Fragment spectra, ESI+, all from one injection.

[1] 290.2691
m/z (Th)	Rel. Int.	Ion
55.0548	52	C4H7+
56.0499	71	C3H6N+
57.0704	137	C4H9+
58.0655	53	C3H8N+
69.0702	148	C5H9+
71.0858	57	C5H11+
74.0603	109	C3H8NO+
81.0700	105	C6H9+
83.0856	102	C6H11+
85.0649	73	C5H9O+
88.0757	86	C4H10NO+
93.0699	57	C7H9+
95.0855	123	C7H11+
97.1012	112	C7H13+
99.0440	66	C5H7O2+
99.0804	71	C6H11O+
107.0856	91	C8H11+
109.1013	141	C8H13+
111.0806	76	C7H11O+
121.1013	88	C9H13+
122.0814	63	C4H12NO3+
123.0442	75
123.0806	78	C8H11O+
123.1171	58	C9H15+
133.1015	90	C10H13+
135.0808	59
135.1171	53	C10H15+
147.1168	61	C11H15+
149.0963	63
151.1121	52	C10H15O+
153.1276	65	C10H17O+
166.0862	185
217.1954	69
242.2480	399	C15H32NO+ (CH4O2 lost)
273.1865	97
290.2690	999	precursor
Annotation: Composition C16H36NO3+; not identified further. A better scan would help confirm this. RT 4.4 min.
Possible structures for C16H36NO3 [M]+ (probability): dodecyl-hydroxy-bis(2-hydroxyethyl)azanium, CCCCCCCCCCCC[N+](O)(CCO)CCO 30%; something else 70%

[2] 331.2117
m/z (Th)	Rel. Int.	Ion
55.0547	141	C4H7+
67.0546	192	C5H7+
69.0702	131	C5H9+
71.0858	141	C5H11+
79.0544	109	C6H7+
81.0700	309	C6H9+
83.0856	230	C6H11+
93.0699	140	C7H9+
95.0856	277	C7H11+
97.1012	668	C7H13+
99.0805	106	C6H11O+
105.0336	101	C7H5O+
107.0856	298	C8H11+
109.1014	178	C8H13+
111.0806	97	C7H11O+
119.0857	77	C9H11+
121.1014	128	C9H13+
125.0963	999	C8H13O+
126.0996	85
133.1013	75	C10H13+
135.0806	105	C9H11O+
135.1172	95	C10H15+
139.1121	85	C9H15O+
143.1069	125	C8H15O2+
149.0598	718	C9H9O2+
149.1327	80	C11H17+
153.0911	201	C9H13O2+
165.0547	409	C9H9O3+
171.1016	448	C9H15O3+
189.1125	850	C9H17O4+
251.2003	76	C16H27O2+ (CH4O4 lost)
261.1847	101
277.2163	125
279.1955	484
279.2315	160
297.2060	81
Annotation: Ion C17H31O6+, likely [M+H]+ of C17H30O6; structure open. RT 4.4 min.

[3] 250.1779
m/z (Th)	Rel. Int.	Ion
55.0547	68	C4H7+
57.0704	105	C4H9+
59.0496	98	C3H7O+
67.0546	101	C5H7+
79.0544	81	C6H7+
81.0701	203	C6H9+
85.0649	92	C5H9O+
91.8878	72
93.0700	244	C7H9+
95.0856	210	C7H11+
97.0649	81	C6H9O+
99.0440	65	C5H7O2+
105.0700	89	C8H9+
107.0857	157	C8H11+
109.0649	100	C7H9O+
109.1013	142	C8H13+
119.0858	84	C9H11+
121.0651	101	C8H9O+
121.1014	160	C9H13+
123.0806	102	C8H11O+
133.1016	141	C10H13+
135.0808	96	C9H11O+
145.1016	71	C11H13+
147.1171	121	C11H15+
149.0963	89	C10H13O+
149.1327	65	C11H17+
150.0915	70
157.1012	85
171.1382	89	C10H19O2+ (C3H6NNa lost)
175.1121	173
191.1435	80	C13H19O+ (H6NNaO lost)
206.1544	510
224.1645	88
233.1537	94
233.1903	73
250.1780	999	precursor
Annotation: Composition C13H25NNaO2+; not identified further. Likely class: Fatty Acyls. Another ion of the same compound would help confirm this. RT 4.3 min.

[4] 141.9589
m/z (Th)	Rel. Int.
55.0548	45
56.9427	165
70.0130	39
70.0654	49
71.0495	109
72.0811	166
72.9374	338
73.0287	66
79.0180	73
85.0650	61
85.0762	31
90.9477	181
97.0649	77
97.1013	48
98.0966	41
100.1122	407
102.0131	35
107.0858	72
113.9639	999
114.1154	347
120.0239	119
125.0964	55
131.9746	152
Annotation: Reads as inorganic or metal-containing ion. RT 4.3 min.

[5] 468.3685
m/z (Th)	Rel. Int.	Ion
81.0700	185	C6H9+
93.0699	141	C7H9+
95.0493	83	C6H7O+
95.0856	191	C7H11+
97.1012	184	C7H13+
99.0440	141	C5H7O2+
99.0805	105	C6H11O+
105.0699	142	C8H9+
107.0856	188	C8H11+
109.1013	146	C8H13+
119.0857	147	C9H11+
121.1014	175	C9H13+
125.0962	126	C8H13O+
131.0861	104	C10H11+
133.0860	85
133.1016	147	C10H13+
135.1172	95	C10H15+
137.0965	107	C9H13O+
143.1069	109	C8H15O2+ from *C(C)CCCC(C)C(=O)O
145.1009	103	C11H13+
147.1171	141	C11H15+
157.1013	82	C12H13+
159.1172	145	C12H15+
175.1483	85	C13H19+
183.1023	100	C10H15O3+
213.1643	104	C16H21+
241.1945	119	C18H25+
249.1853	87	C16H25O2+
301.2169	90
379.2991	99	C27H39O+ (H11NO4 lost)
381.3154	147
397.3102	999	C27H41O2+ (H9NO3 lost)
398.3138	307
399.3255	116
415.3214	269	C27H43O3+ (2 H2O + NH3 lost)
416.3240	89
Annotation: [M+NH4]+ of C27H46O5, probably trihydroxycholestanoic acid, CC(CCCC(C)C1CCC2C3C(O)CC4CC(O)CCC4(C)C3CC(O)C12C)C(=O)O. Likely class: Steroids and steroid derivatives. RT 4.4 min.
Possible structures for C27H46O5 [M+NH4]+ (probability): trihydroxycholestanoic acid, CC(CCCC(C)C1CCC2C3C(O)CC4CC(O)CCC4(C)C3CC(O)C12C)C(=O)O 73%; CC(CCCC(C)C1CC(O)C2C3C(O)CC4CC(O)CCC4(C)C3CCC12C)C(=O)O 3%; something else 24%

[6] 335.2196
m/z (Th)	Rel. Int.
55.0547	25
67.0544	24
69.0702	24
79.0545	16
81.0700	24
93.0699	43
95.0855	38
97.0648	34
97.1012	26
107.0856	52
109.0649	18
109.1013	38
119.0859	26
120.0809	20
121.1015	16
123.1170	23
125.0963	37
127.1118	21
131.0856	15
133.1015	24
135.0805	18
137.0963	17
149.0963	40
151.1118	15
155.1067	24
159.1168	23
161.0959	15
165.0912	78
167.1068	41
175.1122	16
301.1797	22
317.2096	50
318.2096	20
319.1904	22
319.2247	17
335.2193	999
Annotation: Neutral losses: H2O to 317.2096. Fragments with one fitting formula: 167.1068 C10H15O2+, 161.0959 C11H13O+, 155.1067 C9H15O2+, 151.1118 C10H15O+, 137.0963 C9H13O+, 135.0805 C9H11O+, 133.1015 C10H13+, 131.0856 C10H11+, 127.1118 C8H15O+, 125.0963 C8H13O+, 123.1170 C9H15+, 121.1015 C9H13+, 120.0809 C8H10N+, 119.0859 C9H11+, 109.1013 C8H13+, 109.0649 C7H9O+, 107.0856 C8H11+, 97.1012 C7H13+, 97.0648 C6H9O+, 95.0855 C7H11+, 93.0699 C7H9+, 81.0700 C6H9+, 79.0545 C6H7+, 69.0702 C5H9+, 67.0544 C5H7+, 55.0547 C4H7+. Commonly read as 120.0809 (phenylalanine immonium), though other structures fit. Formula candidates: C18H32NaO4+ 0.49. RT 4.3 min.

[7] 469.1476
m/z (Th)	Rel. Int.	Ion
55.0548	73	C4H7+
59.0496	113	C3H7O+
69.0702	133	C5H9+
71.0494	78	C4H7O+
81.0701	186	C6H9+
85.0649	96	C5H9O+
87.0443	116	C4H7O2+
89.0598	149	C4H9O2+
93.0700	137	C7H9+
95.0493	118	C6H7O+
95.0856	214	C7H11+
99.0443	153	C5H7O2+
107.0858	258	C8H11+
109.0650	74	C7H9O+
109.1014	170	C8H13+
111.0807	106	C7H11O+
113.0599	258	C6H9O2+
119.0857	98	C9H11+
121.1015	85	C9H13+
123.0806	90	C8H11O+
125.0965	123	C8H13O+
127.0757	78	C7H11O2+
131.0862	82	C10H11+
133.0862	87	C6H13O3+
133.1014	111	C10H13+
135.0809	75	C9H11O+
135.1173	146	C10H15+
140.0688	77
149.0965	95	C10H13O+
165.0911	117	C10H13O2+
180.1022	185
197.1542	384	C12H21O2+
209.1174	82	C12H17O3+
233.0782	102	C11H14NaO4+
399.2903	251
469.1470	999	precursor
Annotation: Ion formula probably C23H26NaO9+. Another ion of the same compound would help confirm this. RT 4.3 min.

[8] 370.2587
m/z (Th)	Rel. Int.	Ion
57.0703	210	C4H9+
69.0702	310	C5H9+
71.0858	198	C5H11+
79.0545	170	C6H7+
81.0701	375	C6H9+
89.0598	284
93.0699	299	C7H9+
95.0856	599	C7H11+
97.0648	401	C6H9O+
97.1012	169	C7H13+
105.0337	157	C7H5O+
105.0698	167	C8H9+
107.0493	189	C7H7O+
107.0856	920	C8H11+
109.1013	226	C8H13+
119.0858	215	C9H11+
121.1013	369	C9H13+
123.0806	187	C8H11O+
125.0963	297	C8H13O+
127.1119	169	C8H15O+
131.0859	170	C10H11+
132.0116	338
133.0862	192
133.1014	238	C10H13+
143.1070	193	C8H15O2+
153.0913	162	C9H13O2+
163.0754	559	C10H11O2+
167.1067	999	C10H15O2+
171.1021	173	C9H15O3+
195.1019	157	C11H15O3+
198.1494	178	C11H20NO2+
289.1796	331	C18H25O3+ (C2H11NO2 lost)
307.1906	330	C18H27O4+ (C2H9NO lost)
317.2113	214	C20H29O3+ (2 H2O + NH3 lost)
335.1855	233
335.2217	195	C20H31O4+ (H2O + NH3 lost)
Annotation: Ion C20H36NO5+, likely [M+NH4]+ of C20H32O5; structure open. RT 4.4 min.

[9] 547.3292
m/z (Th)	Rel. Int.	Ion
99.0443	48	C5H7O2+
124.0760	127	C7H10NO+
134.0967	143	C9H12N+
180.1022	999	C10H14NO2+
181.1055	118
257.1649	257	C16H21N2O+
297.1594	30
303.1705	348	C17H23N2O3+
304.1736	67
422.2444	32
Annotation: Ion formula probably C32H43N4O4+. RT 4.3 min.

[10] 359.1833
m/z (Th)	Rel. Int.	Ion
55.0547	39	C4H7+
69.0702	42	C5H9+
79.0544	29	C6H7+
81.0700	45	C6H9+
83.0493	28	C5H7O+
93.0698	36	C7H9+
95.0856	92	C7H11+
99.0440	34	C5H7O2+
99.0804	32	C6H11O+
105.0336	137	C7H5O+
107.0856	41	C8H11+
109.1014	52	C8H13+
119.0857	40	C9H11+
121.1014	60	C9H13+
123.0806	42	C8H11O+
125.0962	50	C8H13O+
133.1017	27	C10H13+
135.0805	27	C9H11O+
149.0234	62	C8H5O3+
149.0599	440	C9H9O2+
150.0633	74
151.1120	28	C10H15O+
155.1066	37	C9H15O2+
163.0753	41	C10H11O2+
177.1640	89	C13H21+
183.1018	27	C10H15O3+
193.0500	286	C10H9O4+
194.0535	41
209.1175	33	C12H17O3+
230.1649	31
279.1958	58	C17H27O3+ (C2HNaO2 lost)
289.1806	28	C18H25O3+ (CH3NaO2 lost)
307.1906	36	C18H27O4+ (CHNaO lost)
341.1724	149	C19H26NaO4+ (H2O lost)
342.1762	28
359.1830	999	precursor
Annotation: Ion formula probably C19H28NaO5+. RT 4.3 min.

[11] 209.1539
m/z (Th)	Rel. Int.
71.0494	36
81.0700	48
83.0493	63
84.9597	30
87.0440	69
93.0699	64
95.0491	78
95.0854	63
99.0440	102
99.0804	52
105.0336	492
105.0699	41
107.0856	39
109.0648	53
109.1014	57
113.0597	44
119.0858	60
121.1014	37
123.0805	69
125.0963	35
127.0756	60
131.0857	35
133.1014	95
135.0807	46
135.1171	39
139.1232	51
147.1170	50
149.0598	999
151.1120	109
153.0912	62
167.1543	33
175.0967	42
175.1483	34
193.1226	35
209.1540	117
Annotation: Ion C13H21O2+, likely [M+H]+ of C13H20O2; structure open. Some main peaks are unassigned, so the spectrum may be mixed. RT 4.4 min.

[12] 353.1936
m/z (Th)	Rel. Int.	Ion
57.0703	9	C4H9+
67.0545	10	C5H7+
69.0702	18	C5H9+
81.0699	19	C6H9+
85.0648	9	C5H9O+
89.0597	12	C4H9O2+
90.9766	9
93.0699	30	C7H9+
95.0492	13	C6H7O+
95.0856	23	C7H11+
97.0647	11	C6H9O+
99.0441	11	C5H7O2+
99.0804	15	C6H11O+
105.0698	11	C8H9+
107.0855	38	C8H11+
109.0648	21	C7H9O+
109.1012	15	C8H13+
111.0806	17	C7H11O+
121.1015	16	C9H13+
123.0808	12	C8H11O+
125.0961	19	C8H13O+
127.1119	9	C8H15O+
137.0966	10	C9H13O+
139.1121	11	C9H15O+
143.1073	12	C8H15O2+
149.0596	14	C9H9O2+
149.0965	13	C10H13O+
153.0908	9	C9H13O2+
167.1068	31	C10H15O2+
273.1851	11
289.1806	11
291.1949	9
301.1799	12
319.1907	9
335.2208	20
353.1936	999	precursor
Annotation: Ion formula probably C17H30NaO6+. Another ion of the same compound would help confirm this. RT 4.4 min.

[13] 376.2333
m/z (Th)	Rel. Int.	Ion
67.0546	30
81.0700	50	C6H9+
93.0700	51	C7H9+
95.0856	53	C7H11+
105.0336	147	C7H5O+
107.0857	47	C8H11+
109.1013	47	C8H13+
121.1014	44	C9H13+
123.0806	32
125.0965	54	C8H13O+
133.1014	35
141.0913	50	C8H13O2+
149.0235	79	C8H5O3+
149.0599	999	C9H9O2+
150.0632	101
155.1067	64	C9H15O2+
165.0912	36
183.1019	88	C10H15O3+
191.1069	34
193.0501	648	C10H9O4+
194.0533	74
209.1172	43
227.1278	71	C12H19O4+
Annotation: Ion formula probably C18H34NO7+. A better scan would help confirm this. RT 4.3 min.

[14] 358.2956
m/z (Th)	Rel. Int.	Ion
55.0548	254	C4H7+
81.0699	474	C6H9+
83.0494	215	C5H7O+
85.0649	230	C5H9O+
93.0701	352	C7H9+
95.0856	460	C7H11+
97.0650	175	C6H9O+
99.0442	307	C5H7O2+
99.0806	188	C6H11O+
105.0336	193	C7H5O+
107.0858	300	C8H11+
109.0652	266	C7H9O+
109.1015	331	C8H13+
111.0808	240	C7H11O+
119.0862	245	C9H11+
121.1017	271	C9H13+
123.0810	266	C8H11O+
125.0962	431	C8H13O+
133.1018	333	C10H13+
135.1173	243	C10H15+
149.0599	999	C9H9O2+
149.0966	180	C10H13O+
149.1329	198	C11H17+
153.0915	251	C9H13O2+
163.0757	297	C10H11O2+
165.0912	185	C10H13O2+
177.1644	320	C13H21+
193.0501	759
209.1178	366
230.1656	324
234.1490	240
277.2167	372	C18H29O2+ (C2H11NO2 lost)
279.1959	297
295.1913	353
307.1906	256
341.1729	378
Annotation: Ion formula probably C20H40NO4+. Another ion of the same compound would help confirm this. RT 4.3 min.

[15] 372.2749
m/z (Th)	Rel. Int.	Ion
71.0858	127	C5H11+
81.0700	130	C6H9+
89.0597	80
90.9767	175
93.0700	136	C7H9+
95.0492	78	C6H7O+
95.0856	157	C7H11+
97.0649	74	C6H9O+
99.0442	83	C5H7O2+
99.0806	69	C6H11O+
101.0599	73	C5H9O2+
107.0856	629	C8H11+
108.0891	69
109.1013	130	C8H13+
111.0806	73	C7H11O+
115.0869	116
119.0859	91	C9H11+
121.1015	129	C9H13+
125.0964	157	C8H13O+
133.1015	86	C10H13+
139.0757	87	C8H11O2+
147.1171	130	C11H15+
149.0965	125	C10H13O+
162.0915	127	C10H12NO+
167.1068	999	C10H15O2+
168.1102	91
171.1018	120	C9H15O3+
175.1490	72	C13H19+
189.1127	130	C9H17O4+
255.2100	74
257.2261	111	C19H29+
291.1961	83	C18H27O3+ (C2H11NO2 lost)
301.2162	92	C20H29O2+ (H9NO3 lost)
309.2051	76
316.1906	75
355.2638	174
Annotation: Ion C20H38NO5+, likely [M+NH4]+ of C20H34O5; structure open. RT 4.4 min.

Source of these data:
Species: Homo sapiens
Instrument: Q Exactive
Study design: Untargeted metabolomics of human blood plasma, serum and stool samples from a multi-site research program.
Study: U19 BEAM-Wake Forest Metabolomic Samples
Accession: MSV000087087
